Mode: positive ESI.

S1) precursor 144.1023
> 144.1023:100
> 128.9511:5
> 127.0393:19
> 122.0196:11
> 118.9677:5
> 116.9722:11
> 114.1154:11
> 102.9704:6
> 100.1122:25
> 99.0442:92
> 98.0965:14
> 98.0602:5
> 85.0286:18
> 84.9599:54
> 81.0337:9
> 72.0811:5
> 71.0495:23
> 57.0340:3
Best ion formula, uncertain: C7H14NO2+. Confidence 0.74. Elutes at 0.3 min.
Peaks: m/z 144.1023 precursor; m/z 100.1122 C6H14N+ (loss of CO2); m/z 99.0442 C5H7O2+ (loss of C2H7N); m/z 98.0965 C6H12N+ (loss of CH2O2); m/z 98.0602 C5H8NO+ (loss of C2H6O); m/z 85.0286 C4H5O2+ (loss of C3H9N); m/z 81.0337 C5H5O+ (loss of C2H9NO); m/z 72.0811 C4H10N+ (loss of C3H4O2); m/z 71.0495 C4H7O+ (loss of C3H7NO)

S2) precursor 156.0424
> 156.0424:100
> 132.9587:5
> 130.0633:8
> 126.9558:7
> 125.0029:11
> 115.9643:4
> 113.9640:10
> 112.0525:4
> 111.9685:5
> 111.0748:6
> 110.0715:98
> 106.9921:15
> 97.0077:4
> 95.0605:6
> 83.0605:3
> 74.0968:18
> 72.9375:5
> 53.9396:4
No formula scored well. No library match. Elutes at 0.3 min.

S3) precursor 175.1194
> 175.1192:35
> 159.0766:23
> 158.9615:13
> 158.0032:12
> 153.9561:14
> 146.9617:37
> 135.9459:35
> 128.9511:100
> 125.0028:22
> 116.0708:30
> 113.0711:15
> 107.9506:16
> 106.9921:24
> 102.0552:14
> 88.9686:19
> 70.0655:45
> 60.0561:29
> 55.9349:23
Best ion formula, uncertain: C6H15N4O2+. Much of the strong signal is not assigned to this ion. Elutes at 0.3 min.

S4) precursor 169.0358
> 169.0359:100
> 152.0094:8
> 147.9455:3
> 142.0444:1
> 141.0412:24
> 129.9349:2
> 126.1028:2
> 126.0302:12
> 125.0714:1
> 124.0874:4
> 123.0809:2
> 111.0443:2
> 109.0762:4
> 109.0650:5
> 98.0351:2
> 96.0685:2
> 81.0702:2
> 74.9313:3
Likely Uric acid, O=c1[nH]c(=O)c2[nH]c(O)nc2[nH]1 (C5H4N4O3, [M+H]+). Likely class: Imidazopyrimidines. Confidence 0.82. Elutes at 0.3 min.
Peaks: m/z 169.0359 precursor; m/z 141.0412 C4H5N4O2+ (loss of CO); m/z 126.0302 C4H4N3O2+ (loss of HNCO); m/z 98.0351 C3H4N3O+ (loss of C2HNO2)
Ranked candidates for C5H4N4O3 [M+H]+: 0.82 Uric acid, O=c1[nH]c(=O)c2[nH]c(O)nc2[nH]1; 0.04 2,4-dihydro-1H-pyrazolo[4,3-d]pyrimidine-3,5,7-trione, O=c1[nH]c(=O)c2[nH][nH]c(=O)c2[nH]1; 0.14 none of these

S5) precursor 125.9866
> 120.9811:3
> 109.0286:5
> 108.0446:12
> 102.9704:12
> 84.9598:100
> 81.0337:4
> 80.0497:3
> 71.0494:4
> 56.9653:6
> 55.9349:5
Probably not a sample metabolite as such: calcium adduct ion, CaC3H4NO2+. Confidence 0.65. Elutes at 0.3 min.

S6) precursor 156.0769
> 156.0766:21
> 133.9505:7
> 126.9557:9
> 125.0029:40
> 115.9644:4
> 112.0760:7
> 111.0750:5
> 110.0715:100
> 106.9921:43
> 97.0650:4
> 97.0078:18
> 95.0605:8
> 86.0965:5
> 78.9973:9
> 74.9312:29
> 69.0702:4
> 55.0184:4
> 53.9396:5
[M+H]+ of C6H9N3O2: histidine, NC(Cc1c[nH]cn1)C(=O)O. Much of the strong signal is not assigned to this ion. Elutes at 0.3 min.

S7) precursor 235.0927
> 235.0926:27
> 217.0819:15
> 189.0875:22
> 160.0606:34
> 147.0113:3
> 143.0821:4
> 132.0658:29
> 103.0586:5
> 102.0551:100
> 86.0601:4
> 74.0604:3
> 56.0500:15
Likely Ethylenediaminetriacetic acid, O=C(O)CNCCN(CC(=O)O)CC(=O)O (C8H14N2O6, [M+H]+). Likely class: Carboxylic acids and derivatives. Confidence 0.71. Elutes at 0.3 min.
Peaks: m/z 235.0926 precursor; m/z 217.0819 C8H13N2O5+ (loss of H2O); m/z 189.0875 C7H13N2O4+ (loss of CH2O2); m/z 160.0606 C6H10NO4+ (piece *CCN(CC(=O)O)CC(=O)O); m/z 132.0658 C5H10NO3+; m/z 102.0551 C4H8NO2+ (piece *CCNCC(=O)O); m/z 86.0601 C4H8NO+; m/z 56.0500 C3H6N+
Ranked candidates for C8H14N2O6 [M+H]+: 0.71 Ethylenediaminetriacetic acid, O=C(O)CNCCN(CC(=O)O)CC(=O)O; 0.29 none of these

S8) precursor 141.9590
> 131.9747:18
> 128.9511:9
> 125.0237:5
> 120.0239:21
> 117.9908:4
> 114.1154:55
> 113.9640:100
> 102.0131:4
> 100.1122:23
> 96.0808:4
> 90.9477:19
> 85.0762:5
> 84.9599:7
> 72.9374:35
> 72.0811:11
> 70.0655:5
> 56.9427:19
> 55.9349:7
Reads as inorganic or metal-containing ion. Confidence 0.80. Elutes at 0.3 min.

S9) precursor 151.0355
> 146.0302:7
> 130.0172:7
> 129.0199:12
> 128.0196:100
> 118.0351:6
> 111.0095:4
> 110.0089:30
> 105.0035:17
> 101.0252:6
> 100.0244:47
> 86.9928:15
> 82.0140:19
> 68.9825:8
Probably not a sample metabolite as such: magnesium adduct ion, MgC5H7N2O2+. Confidence 0.79. Elutes at 0.2 min.

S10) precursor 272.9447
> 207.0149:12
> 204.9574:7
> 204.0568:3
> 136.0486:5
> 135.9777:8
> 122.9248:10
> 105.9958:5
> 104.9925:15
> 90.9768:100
Reads as inorganic or metal-containing ion. This scan alone may not settle the call. Confidence 0.78. Elutes at 0.2 min.

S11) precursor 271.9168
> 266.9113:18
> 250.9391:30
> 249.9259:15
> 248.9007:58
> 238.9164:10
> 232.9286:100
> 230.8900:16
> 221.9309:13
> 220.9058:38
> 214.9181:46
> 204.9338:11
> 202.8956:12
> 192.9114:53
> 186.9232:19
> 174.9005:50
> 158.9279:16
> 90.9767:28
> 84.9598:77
Reads as inorganic or metal-containing ion. Confidence 0.80. Elutes at 0.2 min.

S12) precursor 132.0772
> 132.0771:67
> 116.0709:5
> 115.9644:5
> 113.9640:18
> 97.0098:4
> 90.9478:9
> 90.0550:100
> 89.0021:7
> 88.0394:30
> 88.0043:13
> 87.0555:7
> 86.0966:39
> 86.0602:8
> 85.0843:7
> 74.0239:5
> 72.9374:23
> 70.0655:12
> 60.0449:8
Likely Creatine, CN(CC(=O)O)C(=N)N (C4H9N3O2, [M+H]+). Likely class: Carboxylic acids and derivatives. Confidence 0.86. Elutes at 0.3 min.
Peaks: m/z 132.0771 precursor; m/z 90.0550 C3H8NO2+ (loss of CH2N2); m/z 88.0394 C3H6NO2+ (loss of CH4N2); m/z 87.0555 C3H7N2O+ (loss of CH3NO); m/z 74.0239 C2H4NO2+ (loss of C2H6N2); m/z 60.0449 C2H6NO+ (loss of C2H4N2O)
Ranked candidates for C4H9N3O2 [M+H]+: 0.86 Creatine, CN(CC(=O)O)C(=N)N; 0.14 none of these

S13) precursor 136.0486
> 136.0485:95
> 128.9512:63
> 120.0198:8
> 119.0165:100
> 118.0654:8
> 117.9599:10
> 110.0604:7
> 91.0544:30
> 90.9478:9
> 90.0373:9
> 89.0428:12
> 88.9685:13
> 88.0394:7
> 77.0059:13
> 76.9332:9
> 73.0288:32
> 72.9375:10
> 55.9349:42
Best ion formula, uncertain: C4H7N3NaO+. This ion alone may not settle the call. Much of the strong signal is not assigned to this ion. Elutes at 0.3 min.

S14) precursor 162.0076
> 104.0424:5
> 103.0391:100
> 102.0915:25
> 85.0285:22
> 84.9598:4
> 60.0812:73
Reads as inorganic or metal-containing ion. This scan alone may not settle the call. Confidence 0.78. Elutes at 0.2 min.

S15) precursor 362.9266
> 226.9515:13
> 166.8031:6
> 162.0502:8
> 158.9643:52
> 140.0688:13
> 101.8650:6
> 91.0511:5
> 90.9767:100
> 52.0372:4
Reads as inorganic or metal-containing ion. Confidence 0.80. Elutes at 0.3 min.

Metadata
Organism or sample type: Homo sapiens
Acquired on: Q Exactive
Study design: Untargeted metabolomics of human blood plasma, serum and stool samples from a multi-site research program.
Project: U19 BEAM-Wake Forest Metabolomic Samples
Keywords: Serum, Plasma, Fecal
MassIVE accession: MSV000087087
